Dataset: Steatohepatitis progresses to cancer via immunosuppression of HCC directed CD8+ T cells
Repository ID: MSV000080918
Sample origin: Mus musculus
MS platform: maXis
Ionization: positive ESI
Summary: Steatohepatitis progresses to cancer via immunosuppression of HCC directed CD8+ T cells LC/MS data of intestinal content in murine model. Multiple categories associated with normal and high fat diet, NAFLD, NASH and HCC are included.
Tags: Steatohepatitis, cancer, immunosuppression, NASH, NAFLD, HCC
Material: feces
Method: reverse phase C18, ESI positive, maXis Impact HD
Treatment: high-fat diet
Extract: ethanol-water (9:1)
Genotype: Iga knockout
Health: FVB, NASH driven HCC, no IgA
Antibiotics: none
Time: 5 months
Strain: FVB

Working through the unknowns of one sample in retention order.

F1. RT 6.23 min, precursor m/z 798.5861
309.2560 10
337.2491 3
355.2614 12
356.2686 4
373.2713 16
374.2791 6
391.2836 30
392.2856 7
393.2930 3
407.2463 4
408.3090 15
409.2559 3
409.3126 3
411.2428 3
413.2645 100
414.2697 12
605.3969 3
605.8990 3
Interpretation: Tentative composition C48H80NO8+. This ion alone may not settle the call.

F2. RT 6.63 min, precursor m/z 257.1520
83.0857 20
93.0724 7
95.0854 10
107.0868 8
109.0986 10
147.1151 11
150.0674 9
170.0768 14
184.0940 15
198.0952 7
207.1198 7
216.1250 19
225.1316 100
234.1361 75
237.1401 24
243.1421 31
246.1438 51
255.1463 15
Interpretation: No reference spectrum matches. Formula: undetermined. Fragments with one fitting formula: 107.0868 C8H11+, 95.0854 C7H11+, 83.0857 C6H11+.

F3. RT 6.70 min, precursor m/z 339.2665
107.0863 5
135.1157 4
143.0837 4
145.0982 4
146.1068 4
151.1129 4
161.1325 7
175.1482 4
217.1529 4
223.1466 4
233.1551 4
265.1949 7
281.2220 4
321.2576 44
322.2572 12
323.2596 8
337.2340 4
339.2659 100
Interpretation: Tentative composition C24H35O+. This scan alone may not settle the call.

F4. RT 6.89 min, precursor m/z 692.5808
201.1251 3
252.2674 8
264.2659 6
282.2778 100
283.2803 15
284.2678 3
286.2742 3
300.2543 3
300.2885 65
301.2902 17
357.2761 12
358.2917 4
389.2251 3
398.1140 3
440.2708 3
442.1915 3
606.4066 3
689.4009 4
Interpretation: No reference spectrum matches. Ranked ion formulas (unconfirmed): C42H78NO6+ 0.57. Top candidate: [M+NH4]+ of C42H74O6.

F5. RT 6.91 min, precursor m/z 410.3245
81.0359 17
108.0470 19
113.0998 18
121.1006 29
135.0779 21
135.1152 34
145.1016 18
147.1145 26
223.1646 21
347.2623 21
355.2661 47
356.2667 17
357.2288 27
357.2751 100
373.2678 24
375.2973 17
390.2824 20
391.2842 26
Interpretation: Tentative composition C24H44NO4+.

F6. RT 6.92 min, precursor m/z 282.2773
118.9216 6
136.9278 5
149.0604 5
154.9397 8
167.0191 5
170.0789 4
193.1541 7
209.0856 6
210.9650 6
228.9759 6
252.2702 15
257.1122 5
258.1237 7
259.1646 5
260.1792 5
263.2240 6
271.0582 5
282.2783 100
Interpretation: Ion formula C18H36NO+; adduct and structure open. This scan alone may not settle the call.

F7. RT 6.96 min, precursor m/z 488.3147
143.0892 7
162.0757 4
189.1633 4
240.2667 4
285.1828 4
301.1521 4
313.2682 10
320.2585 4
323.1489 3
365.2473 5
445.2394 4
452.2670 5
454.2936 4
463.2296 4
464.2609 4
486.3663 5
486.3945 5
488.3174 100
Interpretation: Ion formula C27H47NNaO3S+; adduct and structure open. This ion alone may not settle the call.

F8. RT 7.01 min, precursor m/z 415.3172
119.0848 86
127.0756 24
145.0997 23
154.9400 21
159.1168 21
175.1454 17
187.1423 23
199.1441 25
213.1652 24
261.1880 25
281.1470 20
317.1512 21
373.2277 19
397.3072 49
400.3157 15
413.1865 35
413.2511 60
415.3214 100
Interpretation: Ion formula C27H43O3+; adduct and structure open. This scan alone may not settle the call.

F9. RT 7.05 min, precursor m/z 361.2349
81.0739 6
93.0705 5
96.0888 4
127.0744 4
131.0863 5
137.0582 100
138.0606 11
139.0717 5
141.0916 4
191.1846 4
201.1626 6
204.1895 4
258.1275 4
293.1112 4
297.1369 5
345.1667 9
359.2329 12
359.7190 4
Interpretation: Ion formula C22H33O4+; adduct and structure open. This scan alone may not settle the call.

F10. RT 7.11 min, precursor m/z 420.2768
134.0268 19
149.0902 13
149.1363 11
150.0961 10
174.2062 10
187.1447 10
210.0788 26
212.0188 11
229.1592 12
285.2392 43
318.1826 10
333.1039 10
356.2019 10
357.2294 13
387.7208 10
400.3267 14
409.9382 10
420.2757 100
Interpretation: Likely formula C21H41NO5S ([M+H]+, ion C21H42NO5S+). This scan alone may not settle the call.
Possible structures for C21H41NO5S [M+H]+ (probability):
CCCCCCCCCCCCCC(=O)OCC(O)CSCC(NC)C(=O)O (in silico): 0.11
other: 0.89

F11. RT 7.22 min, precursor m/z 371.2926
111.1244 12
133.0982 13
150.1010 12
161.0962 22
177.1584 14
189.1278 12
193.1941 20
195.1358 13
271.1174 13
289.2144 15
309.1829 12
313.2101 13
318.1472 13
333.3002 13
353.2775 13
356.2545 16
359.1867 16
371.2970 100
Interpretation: Tentative composition C25H39O2+. This scan alone may not settle the call.

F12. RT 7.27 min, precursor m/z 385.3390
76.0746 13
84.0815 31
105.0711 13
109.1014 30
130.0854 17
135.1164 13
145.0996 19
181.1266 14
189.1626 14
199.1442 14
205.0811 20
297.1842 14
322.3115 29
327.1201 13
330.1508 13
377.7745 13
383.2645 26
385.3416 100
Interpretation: Tentative composition C22H45N2O3+. This scan alone may not settle the call.

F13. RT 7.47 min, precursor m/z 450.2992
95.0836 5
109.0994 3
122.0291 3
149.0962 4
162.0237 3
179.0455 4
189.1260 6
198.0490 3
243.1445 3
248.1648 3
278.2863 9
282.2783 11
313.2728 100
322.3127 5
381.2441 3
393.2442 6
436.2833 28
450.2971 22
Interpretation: Tentative composition C22H45NO6P+. This scan alone may not settle the call.

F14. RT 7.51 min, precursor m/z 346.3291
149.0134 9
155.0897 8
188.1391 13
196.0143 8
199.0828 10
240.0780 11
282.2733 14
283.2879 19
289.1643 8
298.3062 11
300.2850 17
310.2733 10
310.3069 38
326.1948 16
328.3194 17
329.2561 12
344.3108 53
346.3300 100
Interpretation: Ion formula C20H44NO3+; adduct and structure open. This scan alone may not settle the call.

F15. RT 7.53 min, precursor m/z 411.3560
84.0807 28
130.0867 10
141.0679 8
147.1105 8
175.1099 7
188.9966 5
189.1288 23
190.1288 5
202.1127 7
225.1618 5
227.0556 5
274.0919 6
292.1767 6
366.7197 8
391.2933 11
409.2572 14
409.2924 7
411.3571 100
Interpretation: Ion formula C24H47N2O3+; adduct and structure open. This scan alone may not settle the call.

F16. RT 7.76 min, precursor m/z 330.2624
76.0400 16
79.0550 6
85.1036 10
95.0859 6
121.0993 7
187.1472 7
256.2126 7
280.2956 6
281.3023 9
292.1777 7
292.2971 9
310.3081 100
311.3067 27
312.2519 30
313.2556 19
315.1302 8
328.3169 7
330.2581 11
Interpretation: Tentative composition C18H36NO4+. This scan alone may not settle the call. Much of the strong signal is not assigned to this ion.

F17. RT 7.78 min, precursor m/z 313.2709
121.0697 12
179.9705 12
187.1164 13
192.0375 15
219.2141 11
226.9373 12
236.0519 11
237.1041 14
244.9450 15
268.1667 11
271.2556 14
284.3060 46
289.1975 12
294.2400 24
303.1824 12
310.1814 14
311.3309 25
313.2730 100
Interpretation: Tentative composition C19H37O3+. This scan alone may not settle the call. Much of the strong signal is not assigned to this ion.

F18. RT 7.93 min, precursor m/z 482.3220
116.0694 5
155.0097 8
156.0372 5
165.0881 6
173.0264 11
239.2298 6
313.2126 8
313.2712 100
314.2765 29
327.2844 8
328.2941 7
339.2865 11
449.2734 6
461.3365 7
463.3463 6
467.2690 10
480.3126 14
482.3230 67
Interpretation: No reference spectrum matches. Ranked ion formulas (unconfirmed): C25H44N3O6+ 0.26. Fragments with one fitting formula: 116.0694 C5H10NO2+.

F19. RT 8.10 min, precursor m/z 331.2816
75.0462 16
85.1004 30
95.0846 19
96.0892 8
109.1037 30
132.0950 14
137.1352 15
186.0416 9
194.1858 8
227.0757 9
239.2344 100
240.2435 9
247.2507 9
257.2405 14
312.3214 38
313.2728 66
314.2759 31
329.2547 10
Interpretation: A weak lead: MG 16:0, C19H38O4, [M+H]+.

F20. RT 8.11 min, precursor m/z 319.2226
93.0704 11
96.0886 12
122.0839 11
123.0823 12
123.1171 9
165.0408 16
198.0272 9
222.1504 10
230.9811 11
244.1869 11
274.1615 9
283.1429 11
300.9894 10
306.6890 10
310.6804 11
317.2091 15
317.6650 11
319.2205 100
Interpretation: Ion formula C18H32NaO3+; adduct and structure open. This ion alone may not settle the call.

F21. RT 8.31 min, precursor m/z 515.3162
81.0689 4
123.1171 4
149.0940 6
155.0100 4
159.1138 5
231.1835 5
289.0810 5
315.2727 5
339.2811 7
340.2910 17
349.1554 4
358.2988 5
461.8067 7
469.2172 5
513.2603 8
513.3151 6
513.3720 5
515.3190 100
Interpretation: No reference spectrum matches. Formula: undetermined. Precursor loses C6H8O6 to 339.2811. Fragments with one fitting formula: 123.1171 C9H15+.

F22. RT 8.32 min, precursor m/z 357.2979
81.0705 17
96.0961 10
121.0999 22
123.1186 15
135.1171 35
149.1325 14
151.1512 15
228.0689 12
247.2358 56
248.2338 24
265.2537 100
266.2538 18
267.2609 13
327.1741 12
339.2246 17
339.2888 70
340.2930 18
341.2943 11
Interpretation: A weak lead: MG 18:1, C21H40O4, [M+H]+.

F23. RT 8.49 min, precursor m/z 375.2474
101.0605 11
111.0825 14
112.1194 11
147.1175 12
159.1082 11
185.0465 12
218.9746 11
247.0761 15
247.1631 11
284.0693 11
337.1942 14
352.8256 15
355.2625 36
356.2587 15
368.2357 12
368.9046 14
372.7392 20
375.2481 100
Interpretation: Tentative composition C21H36NaO4+. This ion alone may not settle the call. Much of the strong signal is not assigned to this ion.

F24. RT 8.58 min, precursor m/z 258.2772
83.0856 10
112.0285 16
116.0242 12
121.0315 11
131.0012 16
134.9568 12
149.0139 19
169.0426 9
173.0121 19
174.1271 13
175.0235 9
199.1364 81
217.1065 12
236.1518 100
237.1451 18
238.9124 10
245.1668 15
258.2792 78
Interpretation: Tentative composition C16H36NO+. This scan alone may not settle the call. Much of the strong signal is not assigned to this ion.

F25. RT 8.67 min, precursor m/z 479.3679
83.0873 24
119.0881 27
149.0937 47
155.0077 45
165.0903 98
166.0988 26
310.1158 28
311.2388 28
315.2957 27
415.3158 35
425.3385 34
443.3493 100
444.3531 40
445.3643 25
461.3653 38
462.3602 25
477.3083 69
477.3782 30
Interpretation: Tentative composition C29H51O5+. This scan alone may not settle the call.
